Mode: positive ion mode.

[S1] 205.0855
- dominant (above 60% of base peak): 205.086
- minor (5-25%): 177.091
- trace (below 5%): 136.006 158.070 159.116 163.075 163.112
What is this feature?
Best ion formula, uncertain: C12H13O3+. A better scan would help confirm this. RT 1048 s.

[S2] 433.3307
- dominant (above 60% of base peak): 149.023 [C8H5O3+]
- major (25-60%): 98.984
- minor (5-25%): 208.954 210.950 351.157
- trace (below 5%): 104.877 109.100 170.970 193.117 230.158 370.940 373.186 377.462
Annotation?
Best ion formula, uncertain: C27H45O4+. RT 1006 s.
Candidates for C27H44O4 [M+H]+, with the chance of each: 2-O-decyl 1-O-nonyl benzene-1,2-dicarboxylate, CCCCCCCCCCOC(=O)c1ccccc1C(=O)OCCCCCCCCC 0.16; none of these 0.84

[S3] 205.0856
- dominant (above 60% of base peak): 205.086 [precursor]
- trace (below 5%): 140.086 153.066 163.075 [C10H11O2+ (C2H2O lost)] 177.091 [C11H13O2+ (CO lost)] 177.126 187.075 [C12H11O2+ (H2O lost)] 187.113
Identity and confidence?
Best ion formula, uncertain: C12H13O3+. RT 1027 s.

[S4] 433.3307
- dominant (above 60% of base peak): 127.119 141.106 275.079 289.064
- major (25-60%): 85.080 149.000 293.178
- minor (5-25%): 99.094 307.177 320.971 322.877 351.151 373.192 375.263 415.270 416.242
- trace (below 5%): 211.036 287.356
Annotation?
Best ion formula, uncertain: C27H45O4+. A better scan would help confirm this. Much of the strong signal is not assigned to this ion. RT 1007 s.

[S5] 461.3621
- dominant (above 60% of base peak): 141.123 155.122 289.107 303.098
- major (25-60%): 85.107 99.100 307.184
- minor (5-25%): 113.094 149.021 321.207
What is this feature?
The ion is C29H49O4+. A better scan would help confirm this. Much of the strong signal is not assigned to this ion. RT 997 s.

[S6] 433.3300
- dominant (above 60% of base peak): 149.023 [C8H5O3+]
- major (25-60%): 98.984
- minor (5-25%): 208.953 210.950
- trace (below 5%): 95.050 128.140 151.960 161.864 167.033 222.854 243.764 249.300 271.093 339.379 368.650 394.994
What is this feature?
Best ion formula, uncertain: C27H45O4+. RT 1039 s.
Candidates for C27H44O4 [M+H]+, with the chance of each: 2-O-decyl 1-O-nonyl benzene-1,2-dicarboxylate, CCCCCCCCCCOC(=O)c1ccccc1C(=O)OCCCCCCCCC 0.16; none of these 0.84

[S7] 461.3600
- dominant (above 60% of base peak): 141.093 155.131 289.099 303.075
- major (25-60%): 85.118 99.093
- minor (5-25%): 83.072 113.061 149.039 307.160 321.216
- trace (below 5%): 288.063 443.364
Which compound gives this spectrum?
Low-mass fragments fit 141.093 C8H13O2+, 113.061 C6H9O2+, 99.093 C5H11N2+. RT 985 s.

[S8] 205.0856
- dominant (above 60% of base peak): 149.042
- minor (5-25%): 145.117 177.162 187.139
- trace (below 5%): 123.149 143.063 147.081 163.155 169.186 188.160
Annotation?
The ion is C12H13O3+. A better scan would help confirm this. Much of the strong signal is not assigned to this ion. RT 1015 s.

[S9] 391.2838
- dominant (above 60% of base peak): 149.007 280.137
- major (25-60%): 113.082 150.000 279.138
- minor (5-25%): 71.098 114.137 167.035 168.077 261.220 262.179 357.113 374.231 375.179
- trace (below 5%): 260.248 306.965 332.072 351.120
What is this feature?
Best ion formula, uncertain: C24H39O4+. Much of the strong signal is not assigned to this ion. RT 1017 s.

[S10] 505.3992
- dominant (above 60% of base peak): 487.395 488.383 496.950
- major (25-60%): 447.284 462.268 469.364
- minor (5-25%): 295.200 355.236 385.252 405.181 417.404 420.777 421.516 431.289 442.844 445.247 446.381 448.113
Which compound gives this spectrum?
Best ion formula, uncertain: C30H53N2O4+. Much of the strong signal is not assigned to this ion. RT 1012 s.

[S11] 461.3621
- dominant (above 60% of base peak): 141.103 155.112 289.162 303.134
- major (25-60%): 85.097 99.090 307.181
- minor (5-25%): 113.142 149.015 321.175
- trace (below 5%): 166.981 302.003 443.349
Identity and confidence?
Best ion formula, uncertain: C29H49O4+. A better scan would help confirm this. Much of the strong signal is not assigned to this ion. RT 1020 s.

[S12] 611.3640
- dominant (above 60% of base peak): 499.240 [C32H36O3P+ (C8H16 lost)]
- minor (5-25%): 443.177 [C28H28O3P+ (C12H24 lost)] 555.302 [C36H44O3P+ (C4H8 lost)]
What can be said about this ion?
Best ion formula, uncertain: C40H52O3P+. Class: Benzene and substituted derivatives. RT 987 s.
Candidates for C40H51O3P [M+H]+, with the chance of each: CC(C)(C)c1ccc(OP(Oc2ccc(-c3ccccc3)cc2)Oc2ccc(C(C)(C)C)cc2C(C)(C)C)c(C(C)(C)C)c1 (in silico) 0.10; none of these 0.90

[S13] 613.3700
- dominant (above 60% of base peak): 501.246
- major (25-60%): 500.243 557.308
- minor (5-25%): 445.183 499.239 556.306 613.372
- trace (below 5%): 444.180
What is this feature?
Neutral losses: C4H8 to 557.308. Formula candidates: C34H54NaO8+ 0.09. RT 991 s.

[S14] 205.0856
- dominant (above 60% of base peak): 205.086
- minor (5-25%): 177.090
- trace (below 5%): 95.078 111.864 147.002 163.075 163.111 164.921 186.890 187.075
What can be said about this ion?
The ion is C12H13O3+. RT 1015 s.

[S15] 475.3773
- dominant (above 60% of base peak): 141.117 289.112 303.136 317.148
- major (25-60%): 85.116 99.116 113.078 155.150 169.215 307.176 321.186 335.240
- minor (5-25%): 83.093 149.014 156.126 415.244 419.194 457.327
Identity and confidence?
Best ion formula, uncertain: C30H51O4+. A better scan would help confirm this. Much of the strong signal is not assigned to this ion. RT 1035 s.

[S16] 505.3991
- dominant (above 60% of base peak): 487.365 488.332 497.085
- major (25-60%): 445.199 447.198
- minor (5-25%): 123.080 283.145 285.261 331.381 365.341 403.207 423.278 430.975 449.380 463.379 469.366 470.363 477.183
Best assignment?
Best ion formula, uncertain: C30H53N2O4+. A better scan would help confirm this. Much of the strong signal is not assigned to this ion. RT 1035 s.

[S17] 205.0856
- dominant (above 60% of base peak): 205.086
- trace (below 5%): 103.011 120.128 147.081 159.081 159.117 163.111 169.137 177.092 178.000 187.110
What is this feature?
The ion is C12H13O3+. RT 992 s.

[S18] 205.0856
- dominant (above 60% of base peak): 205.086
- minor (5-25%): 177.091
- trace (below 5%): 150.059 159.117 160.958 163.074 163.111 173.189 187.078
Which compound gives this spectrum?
Best ion formula, uncertain: C12H13O3+. RT 1037 s.

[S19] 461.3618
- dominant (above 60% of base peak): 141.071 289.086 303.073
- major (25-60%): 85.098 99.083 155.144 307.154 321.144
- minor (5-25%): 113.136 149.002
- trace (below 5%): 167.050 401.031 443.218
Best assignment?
Best ion formula, uncertain: C29H49O4+. A better scan would help confirm this. Much of the strong signal is not assigned to this ion. RT 1032 s.

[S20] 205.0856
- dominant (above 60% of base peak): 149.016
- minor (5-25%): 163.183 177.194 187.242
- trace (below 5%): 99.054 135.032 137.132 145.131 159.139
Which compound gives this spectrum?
Best ion formula, uncertain: C12H13O3+. A better scan would help confirm this. Much of the strong signal is not assigned to this ion. RT 1028 s.

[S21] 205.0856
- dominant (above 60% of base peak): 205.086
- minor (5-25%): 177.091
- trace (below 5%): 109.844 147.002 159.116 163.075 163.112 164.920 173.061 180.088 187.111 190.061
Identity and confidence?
The ion is C12H13O3+. A better scan would help confirm this. RT 1003 s.

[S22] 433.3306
- dominant (above 60% of base peak): 149.023 [C8H5O3+]
- major (25-60%): 98.984
- minor (5-25%): 208.953 210.950
- trace (below 5%): 133.085 137.135 160.206 208.890 284.690 372.947 429.678
What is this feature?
Best ion formula, uncertain: C27H45O4+. RT 1018 s.
Candidates for C27H44O4 [M+H]+, with the chance of each: 2-O-decyl 1-O-nonyl benzene-1,2-dicarboxylate, CCCCCCCCCCOC(=O)c1ccccc1C(=O)OCCCCCCCCC 0.16; none of these 0.84

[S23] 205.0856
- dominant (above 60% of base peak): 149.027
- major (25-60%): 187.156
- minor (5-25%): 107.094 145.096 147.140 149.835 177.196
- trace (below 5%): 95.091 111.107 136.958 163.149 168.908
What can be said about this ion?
Best ion formula, uncertain: C12H13O3+. May be an in-source fragment. Much of the strong signal is not assigned to this ion. RT 993 s.

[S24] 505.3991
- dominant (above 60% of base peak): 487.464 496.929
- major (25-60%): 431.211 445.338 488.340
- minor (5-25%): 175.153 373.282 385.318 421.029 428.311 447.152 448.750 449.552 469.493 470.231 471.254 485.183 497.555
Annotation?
Best ion formula, uncertain: C30H53N2O4+. A better scan would help confirm this. RT 1057 s.

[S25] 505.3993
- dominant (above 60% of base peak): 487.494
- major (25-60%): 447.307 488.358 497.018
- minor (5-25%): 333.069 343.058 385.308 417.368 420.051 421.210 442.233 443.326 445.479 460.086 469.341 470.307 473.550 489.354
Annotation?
Best ion formula, uncertain: C30H53N2O4+. A better scan would help confirm this. Much of the strong signal is not assigned to this ion. RT 1001 s.

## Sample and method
Source: Homo sapiens
Instrument: LTQ Velos ETD
Run details: method: LC-MS/MS lipidomics, positive mode; clinical group: reference population, no known metabolic disease; material: cerebrospinal fluid
Project: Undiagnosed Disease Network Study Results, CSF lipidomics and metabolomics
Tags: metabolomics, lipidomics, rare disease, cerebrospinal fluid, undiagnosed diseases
